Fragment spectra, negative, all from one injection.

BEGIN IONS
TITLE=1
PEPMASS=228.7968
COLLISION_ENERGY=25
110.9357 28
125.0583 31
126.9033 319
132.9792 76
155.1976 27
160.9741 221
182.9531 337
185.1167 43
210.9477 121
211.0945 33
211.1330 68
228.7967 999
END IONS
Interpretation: Reads as inorganic or metal-containing ion. The spectrum may be mixed. Observed at 21.6 min.

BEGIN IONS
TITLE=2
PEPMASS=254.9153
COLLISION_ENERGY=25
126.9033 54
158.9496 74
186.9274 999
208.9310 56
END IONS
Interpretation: Reads as inorganic or metal-containing ion. The spectrum may be mixed. Observed at 21.8 min.

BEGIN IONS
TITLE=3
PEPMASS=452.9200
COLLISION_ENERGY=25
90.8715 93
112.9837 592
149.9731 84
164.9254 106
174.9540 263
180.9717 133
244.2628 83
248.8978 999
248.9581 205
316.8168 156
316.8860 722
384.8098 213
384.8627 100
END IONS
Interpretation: Reads as inorganic or metal-containing ion. Observed at 21.9 min.

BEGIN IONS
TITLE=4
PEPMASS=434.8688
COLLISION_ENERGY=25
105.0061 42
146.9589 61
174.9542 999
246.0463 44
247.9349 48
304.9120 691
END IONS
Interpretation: Reads as inorganic or metal-containing ion. Observed at 22.3 min.

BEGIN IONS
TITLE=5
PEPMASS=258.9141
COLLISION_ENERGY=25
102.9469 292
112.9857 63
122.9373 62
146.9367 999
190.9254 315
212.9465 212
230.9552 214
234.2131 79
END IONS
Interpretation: Reads as inorganic or metal-containing ion. Observed at 22.7 min.

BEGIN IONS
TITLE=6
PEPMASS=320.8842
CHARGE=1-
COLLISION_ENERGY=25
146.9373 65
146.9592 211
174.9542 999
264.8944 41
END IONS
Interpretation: Reads as inorganic or metal-containing ion. Observed at 22.8 min.

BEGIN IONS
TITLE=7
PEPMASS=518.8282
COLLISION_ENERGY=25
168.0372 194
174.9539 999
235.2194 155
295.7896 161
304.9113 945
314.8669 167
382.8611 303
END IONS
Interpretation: Reads as inorganic or metal-containing ion. Observed at 22.8 min.

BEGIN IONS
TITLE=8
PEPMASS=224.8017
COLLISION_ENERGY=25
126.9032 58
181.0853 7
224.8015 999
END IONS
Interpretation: Reads as inorganic or metal-containing ion. A better scan would help confirm this. Observed at 23.2 min.

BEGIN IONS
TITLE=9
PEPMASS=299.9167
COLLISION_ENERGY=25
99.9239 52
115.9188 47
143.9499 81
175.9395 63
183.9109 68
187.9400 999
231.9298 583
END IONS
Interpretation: Reads as inorganic or metal-containing ion. Observed at 23.2 min.

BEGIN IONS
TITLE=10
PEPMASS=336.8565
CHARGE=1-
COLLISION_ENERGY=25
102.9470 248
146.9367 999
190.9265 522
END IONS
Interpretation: Reads as inorganic or metal-containing ion. Observed at 23.2 min.

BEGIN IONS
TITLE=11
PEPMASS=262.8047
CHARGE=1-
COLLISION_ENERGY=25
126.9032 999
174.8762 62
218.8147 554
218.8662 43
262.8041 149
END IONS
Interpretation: Reads as inorganic or metal-containing ion. Observed at 23.2 min.

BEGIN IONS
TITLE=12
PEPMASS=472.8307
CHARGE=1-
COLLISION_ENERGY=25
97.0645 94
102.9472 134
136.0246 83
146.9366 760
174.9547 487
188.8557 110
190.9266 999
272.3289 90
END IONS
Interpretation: Reads as inorganic or metal-containing ion. Observed at 23.2 min.

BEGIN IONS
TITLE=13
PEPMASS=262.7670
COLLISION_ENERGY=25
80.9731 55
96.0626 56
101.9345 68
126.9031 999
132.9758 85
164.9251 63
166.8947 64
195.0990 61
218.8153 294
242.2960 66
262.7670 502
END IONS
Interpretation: Reads as inorganic or metal-containing ion. The spectrum may be mixed. Observed at 23.2 min.

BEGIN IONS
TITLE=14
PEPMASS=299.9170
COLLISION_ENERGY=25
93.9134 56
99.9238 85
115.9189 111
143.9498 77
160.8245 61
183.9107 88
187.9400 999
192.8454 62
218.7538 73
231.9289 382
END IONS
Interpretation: Reads as inorganic or metal-containing ion. Observed at 23.6 min.

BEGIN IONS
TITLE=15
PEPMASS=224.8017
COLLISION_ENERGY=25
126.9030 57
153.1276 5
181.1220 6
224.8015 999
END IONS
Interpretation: Reads as inorganic or metal-containing ion. A better scan would help confirm this. Observed at 23.7 min.

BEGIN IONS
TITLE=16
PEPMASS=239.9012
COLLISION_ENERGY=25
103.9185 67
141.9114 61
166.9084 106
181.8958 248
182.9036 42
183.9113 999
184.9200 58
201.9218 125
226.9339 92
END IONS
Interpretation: Reads as inorganic or metal-containing ion. Observed at 23.7 min.

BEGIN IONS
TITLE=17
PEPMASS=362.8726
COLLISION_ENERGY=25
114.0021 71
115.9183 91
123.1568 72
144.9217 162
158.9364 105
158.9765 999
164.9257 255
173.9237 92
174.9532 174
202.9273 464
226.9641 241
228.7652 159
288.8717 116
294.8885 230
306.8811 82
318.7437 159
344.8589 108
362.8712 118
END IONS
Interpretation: Reads as inorganic or metal-containing ion. Observed at 24.0 min.

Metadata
Source: Mus musculus
Instrument: Thermo Q Exactive Plus Orbitrap
Study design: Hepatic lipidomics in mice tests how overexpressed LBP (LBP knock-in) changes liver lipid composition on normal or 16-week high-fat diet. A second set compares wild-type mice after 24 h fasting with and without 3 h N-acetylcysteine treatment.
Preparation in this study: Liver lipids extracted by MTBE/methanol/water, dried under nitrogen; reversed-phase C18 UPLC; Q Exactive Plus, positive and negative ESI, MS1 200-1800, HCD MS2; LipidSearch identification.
This injection: method: negative mode, reversed phase C18; treatment: normal diet; time: 16 weeks; genotype: LBP overexpression knock-in (LBP KI/KI); material: liver
Project: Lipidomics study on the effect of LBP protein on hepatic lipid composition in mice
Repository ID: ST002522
